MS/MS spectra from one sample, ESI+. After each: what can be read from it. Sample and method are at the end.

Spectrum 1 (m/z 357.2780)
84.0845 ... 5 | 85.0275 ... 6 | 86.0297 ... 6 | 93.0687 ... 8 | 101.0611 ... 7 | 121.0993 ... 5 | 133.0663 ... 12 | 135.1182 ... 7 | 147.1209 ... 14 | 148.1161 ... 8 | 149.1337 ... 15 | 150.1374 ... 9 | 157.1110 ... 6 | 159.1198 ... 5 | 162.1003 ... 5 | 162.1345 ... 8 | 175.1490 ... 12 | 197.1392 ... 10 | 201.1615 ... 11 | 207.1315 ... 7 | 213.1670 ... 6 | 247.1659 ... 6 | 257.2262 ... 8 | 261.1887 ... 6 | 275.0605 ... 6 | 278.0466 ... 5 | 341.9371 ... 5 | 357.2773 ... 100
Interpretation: Best ion formula, uncertain: C24H37O2+. Observed at 418 s.

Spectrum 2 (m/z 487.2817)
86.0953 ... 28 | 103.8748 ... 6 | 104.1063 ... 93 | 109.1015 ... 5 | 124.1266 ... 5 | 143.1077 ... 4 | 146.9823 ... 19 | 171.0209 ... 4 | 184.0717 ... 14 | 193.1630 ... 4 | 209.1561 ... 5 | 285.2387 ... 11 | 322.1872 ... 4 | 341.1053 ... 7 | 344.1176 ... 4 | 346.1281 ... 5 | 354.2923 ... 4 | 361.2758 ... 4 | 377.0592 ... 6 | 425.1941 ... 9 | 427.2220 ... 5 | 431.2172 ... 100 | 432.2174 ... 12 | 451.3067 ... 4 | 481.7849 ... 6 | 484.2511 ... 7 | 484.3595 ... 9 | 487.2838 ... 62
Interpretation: Mass differences fit C4H8 to 431.2172. Low-mass fragments fit 104.1063 C5H14NO+, 86.0953 C5H12N+. Formula: undetermined. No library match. Observed at 420 s.

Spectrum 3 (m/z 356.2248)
109.0970 ... 5 | 111.0571 ... 6 | 133.0656 ... 17 | 135.0471 ... 8 = C5H11O2S+ | 149.1311 ... 6 = C11H17+ | 159.1163 ... 5 = C12H15+ | 161.1269 ... 5 | 171.1141 ... 9 | 189.1594 ... 5 | 200.1134 ... 5 | 201.1448 ... 6 | 201.9714 ... 5 | 207.0497 ... 5 | 216.7571 ... 6 | 270.9066 ... 5 | 278.1928 ... 21 = C17H28NS+ | 293.2132 ... 5 | 303.0557 ... 5 | 311.2610 ... 5 | 319.0923 ... 5 | 320.2014 ... 55 | 321.2058 ... 8 | 322.1792 ... 6 | 327.1232 ... 5 | 338.2150 ... 100 = C19H32NO2S+ | 338.2650 ... 7 | 339.2168 ... 17 | 340.2070 ... 12 = C19H32O3S+•
Interpretation: Best ion formula, uncertain: C19H34NO3S+. Confidence 0.56. Observed at 421 s.

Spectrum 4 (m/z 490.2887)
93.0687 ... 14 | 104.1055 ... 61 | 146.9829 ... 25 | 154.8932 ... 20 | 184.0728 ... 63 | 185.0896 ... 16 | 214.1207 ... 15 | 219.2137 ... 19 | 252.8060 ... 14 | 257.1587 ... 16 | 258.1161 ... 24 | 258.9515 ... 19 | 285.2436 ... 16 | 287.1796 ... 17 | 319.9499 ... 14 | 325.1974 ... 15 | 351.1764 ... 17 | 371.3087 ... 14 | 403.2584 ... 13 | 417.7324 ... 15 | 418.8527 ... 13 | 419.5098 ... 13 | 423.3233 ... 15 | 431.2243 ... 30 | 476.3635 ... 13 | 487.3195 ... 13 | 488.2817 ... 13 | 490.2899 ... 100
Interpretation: The ion is C22H46NNaO7P+. This scan alone may not settle the call. Observed at 422 s.

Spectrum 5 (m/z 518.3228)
80.0579 ... 2 | 86.0946 ... 7 | 104.0609 ... 3 | 104.1048 ... 4 | 124.0488 ... 2 | 124.9995 ... 11 = C2H6O4P+ | 184.0284 ... 3 | 184.0731 ... 100 | 185.0730 ... 3 | 186.0797 ... 3 | 193.1254 ... 2 | 202.9575 ... 3 | 235.9909 ... 2 | 274.1769 ... 2 | 344.9033 ... 3 | 378.9327 ... 2 | 457.6863 ... 2 | 460.2253 ... 3 | 518.3254 ... 36 = C26H49NO7P+ (precursor)
Interpretation: Tentatively the lipid LPC 18:3 (C26H48NO7P, [M+H]+). This scan alone may not settle the call. Confidence 0.57. Observed at 423 s.

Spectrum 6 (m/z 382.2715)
86.0966 ... 6 = C5H12N+ | 97.0640 ... 4 = C6H9O+ | 97.1013 ... 9 = C7H13+ | 101.0596 ... 7 = C5H9O2+ | 109.0991 ... 5 | 140.0791 ... 6 | 149.9714 ... 6 | 165.0911 ... 4 = C10H13O2+ | 180.0490 ... 5 | 215.1815 ... 4 | 229.0385 ... 4 | 236.9898 ... 5 | 240.1621 ... 5 | 264.2734 ... 12 | 266.2095 ... 4 = C16H28NO2+ | 266.2870 ... 29 | 267.1464 ... 6 | 267.2656 ... 5 | 267.2929 ... 12 | 282.1194 ... 4 | 283.9258 ... 5 | 284.2944 ... 100 = C18H38NO+ | 285.2982 ... 20 | 294.1648 ... 4 | 298.2029 ... 6 | 323.1730 ... 6 | 364.2466 ... 4 | 382.2750 ... 56 = C18H41NO5P+ (precursor)
Interpretation: Tentatively the lipid SPBP 18:0;O2 (C18H40NO5P, [M+H]+). Confidence 0.56. Observed at 427 s.

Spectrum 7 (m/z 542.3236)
86.0963 ... 7 = C5H12N+ | 104.1065 ... 46 = C5H14NO+ | 124.9991 ... 12 = C2H6O4P+ | 146.9799 ... 2 | 184.0725 ... 100 | 185.0771 ... 6 | 258.1115 ... 3 | 481.2323 ... 4 | 524.3151 ... 6 | 525.3170 ... 4 | 540.3042 ... 9 | 542.3255 ... 98 = C28H49NO7P+ (precursor)
Interpretation: Probably LPC 20:5, C28H48NO7P, as [M+H]+. Confidence 0.83. Observed at 429 s.

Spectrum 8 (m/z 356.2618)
81.0681 ... 28 | 85.0651 ... 15 = C5H9O+ | 87.0238 ... 11 | 93.0700 ... 21 = C7H9+ | 95.0853 ... 37 = C7H11+ | 109.0997 ... 9 | 119.0845 ... 13 = C9H11+ | 121.0989 ... 11 | 123.1178 ... 10 | 127.0205 ... 7 = C6H7OS+ | 127.0533 ... 7 = C10H7+ | 133.1035 ... 7 = C7H17S+ | 137.1296 ... 10 | 150.0628 ... 7 | 157.1022 ... 19 | 163.1405 ... 7 | 168.0940 ... 7 | 207.1010 ... 7 | 221.0800 ... 7 | 255.9704 ... 8 | 278.2063 ... 8 | 279.2139 ... 29 = C18H31S+ | 291.1082 ... 9 | 307.1971 ... 8 | 321.2155 ... 15 | 339.2353 ... 100 = C20H35O2S+ | 340.2368 ... 10 | 356.2654 ... 23
Interpretation: Best ion formula, uncertain: C20H38NO2S+. This scan alone may not settle the call. Confidence 0.76. Observed at 431 s.

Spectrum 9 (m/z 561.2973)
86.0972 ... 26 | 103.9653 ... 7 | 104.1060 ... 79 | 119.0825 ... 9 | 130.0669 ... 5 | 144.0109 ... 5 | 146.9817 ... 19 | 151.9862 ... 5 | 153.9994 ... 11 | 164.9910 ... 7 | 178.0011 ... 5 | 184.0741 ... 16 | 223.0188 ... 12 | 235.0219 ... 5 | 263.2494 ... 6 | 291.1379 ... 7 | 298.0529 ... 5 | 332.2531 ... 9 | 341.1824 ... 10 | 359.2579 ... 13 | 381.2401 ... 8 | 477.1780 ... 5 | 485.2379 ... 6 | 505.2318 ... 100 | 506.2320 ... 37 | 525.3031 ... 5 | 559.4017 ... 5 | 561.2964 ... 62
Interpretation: Mass differences fit C4H8 to 505.2318. Low-mass fragments fit 104.1060 C5H14NO+. Formula: undetermined. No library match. Observed at 432 s.

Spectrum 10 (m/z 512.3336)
86.0935 ... 6 | 104.1068 ... 6 = C5H14NO+ | 109.0990 ... 2 | 124.9980 ... 11 | 184.0732 ... 100 | 185.0768 ... 8 | 186.0749 ... 4 | 321.2217 ... 2 | 466.3520 ... 3 | 500.3043 ... 2 | 509.3339 ... 10 | 510.3421 ... 12 | 512.3320 ... 11 = C24H51NO8P+ (precursor)
Interpretation: Tentatively the lipid LPC 16:0;O (C24H50NO8P, [M+H]+). This scan alone may not settle the call. Confidence 0.78. Observed at 432 s.

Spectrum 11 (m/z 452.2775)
81.0671 ... 9 | 86.0729 ... 7 | 86.0960 ... 8 = C5H12N+ | 104.1062 ... 75 = C5H14NO+ | 105.1111 ... 10 | 121.1014 ... 7 = C9H13+ | 124.1195 ... 7 | 124.9986 ... 23 = C2H6O4P+ | 140.0710 ... 8 = C7H10NO2+ | 160.1197 ... 7 | 184.0718 ... 58 | 196.9215 ... 7 | 207.0677 ... 7 | 224.8177 ... 7 | 241.2003 ... 9 | 253.1233 ... 8 | 280.2674 ... 18 | 281.2689 ... 16 | 287.9815 ... 8 | 293.0699 ... 9 | 295.1054 ... 8 | 311.2606 ... 100 | 317.2083 ... 8 | 325.9756 ... 9 | 353.2422 ... 8 = C17H38O5P+ | 365.2420 ... 7 | 391.2292 ... 14 | 452.2751 ... 44 = C21H43NO7P+ (precursor)
Interpretation: The ion is C21H43NO7P+. Likely class: Glycerophospholipids. Confidence 0.96. Observed at 432 s.

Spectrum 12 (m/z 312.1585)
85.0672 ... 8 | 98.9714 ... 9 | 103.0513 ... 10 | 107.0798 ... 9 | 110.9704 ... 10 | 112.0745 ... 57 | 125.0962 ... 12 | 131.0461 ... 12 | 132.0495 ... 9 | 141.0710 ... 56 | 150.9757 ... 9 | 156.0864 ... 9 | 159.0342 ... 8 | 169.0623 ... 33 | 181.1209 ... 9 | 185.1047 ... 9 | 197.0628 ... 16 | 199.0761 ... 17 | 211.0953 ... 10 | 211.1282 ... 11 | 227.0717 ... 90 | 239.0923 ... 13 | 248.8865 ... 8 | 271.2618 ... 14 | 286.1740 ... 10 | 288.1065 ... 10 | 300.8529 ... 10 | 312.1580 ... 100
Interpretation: The ion is C19H22NO3+. Observed at 433 s.

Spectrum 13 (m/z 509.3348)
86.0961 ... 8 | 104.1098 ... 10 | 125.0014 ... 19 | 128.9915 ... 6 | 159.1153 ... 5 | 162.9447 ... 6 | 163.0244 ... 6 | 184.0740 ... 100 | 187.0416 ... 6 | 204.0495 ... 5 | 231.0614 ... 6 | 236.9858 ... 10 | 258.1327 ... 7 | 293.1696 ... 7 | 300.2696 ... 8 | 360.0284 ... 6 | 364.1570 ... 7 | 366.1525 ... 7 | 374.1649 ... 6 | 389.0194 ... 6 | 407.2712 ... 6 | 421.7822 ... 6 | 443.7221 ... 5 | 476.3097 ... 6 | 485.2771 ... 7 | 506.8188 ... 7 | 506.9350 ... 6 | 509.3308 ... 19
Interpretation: Best ion formula, uncertain: C24H50N2O7P+. Observed at 434 s.

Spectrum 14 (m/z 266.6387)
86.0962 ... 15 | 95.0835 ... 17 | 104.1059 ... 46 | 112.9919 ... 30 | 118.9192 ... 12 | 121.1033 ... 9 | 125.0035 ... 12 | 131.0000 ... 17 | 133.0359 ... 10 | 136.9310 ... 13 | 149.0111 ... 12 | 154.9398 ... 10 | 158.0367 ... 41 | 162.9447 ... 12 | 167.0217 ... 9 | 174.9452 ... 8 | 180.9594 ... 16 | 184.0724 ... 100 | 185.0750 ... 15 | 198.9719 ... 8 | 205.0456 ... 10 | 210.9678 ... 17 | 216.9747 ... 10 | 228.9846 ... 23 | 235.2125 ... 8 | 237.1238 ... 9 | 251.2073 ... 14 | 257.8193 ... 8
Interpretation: Formula: undetermined. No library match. Observed at 435 s.

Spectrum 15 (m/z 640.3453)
122.0602 ... 11 = C7H8NO+ | 125.0021 ... 11 | 134.0558 ... 19 | 137.1228 ... 10 | 140.0716 ... 12 | 152.0705 ... 15 = C8H10NO2+ | 170.1292 ... 10 | 188.0614 ... 9 | 188.0892 ... 35 | 206.0977 ... 20 | 220.0412 ... 20 | 224.1118 ... 11 = C8H18NO6+ | 293.1707 ... 10 | 337.2717 ... 100 = C21H37O3+ | 338.2734 ... 24 | 371.2361 ... 16 | 380.7528 ... 10 | 538.2892 ... 17 = C28H45NO7P+ | 556.3014 ... 48 = C28H47NO8P+ | 557.3089 ... 30 | 586.3055 ... 10 | 604.3207 ... 44 = C29H51NO10P+ | 605.3366 ... 21 | 607.2036 ... 9 | 622.3371 ... 33 | 623.3283 ... 21 | 636.8534 ... 10 | 640.3442 ... 63 = C29H55NO12P+ (precursor)
Interpretation: Likely formula C29H54NO12P ([M+H]+, ion C29H55NO12P+). Confidence 0.74. Observed at 437 s.
Possible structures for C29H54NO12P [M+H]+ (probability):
- Hexosyl LPE 18:2, CCCCCC=CCC=CCCCCCCCC(=O)OC(CO)COP(=O)(O)OCCNC1OC(CO)C(O)C(O)C1O, p=0.23
- CCCCCC=CCC=CCCCCCCCC(=O)OCC(O)COP(=O)(O)OCCNCC1(O)OCC(O)C(O)C1O, p=0.12
- CCCCCC=CCC=CCCCCCCCC(=O)OC(CO)COP(=O)(O)OCCNCC1(O)OCC(O)C(O)C1O, p=0.11
- not listed, p=0.54

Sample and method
Species: Homo sapiens
MS platform: maXis 4G
Preparation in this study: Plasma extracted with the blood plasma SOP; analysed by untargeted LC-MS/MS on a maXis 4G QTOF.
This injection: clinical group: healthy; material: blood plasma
Project: Nobel twin study blood plasma
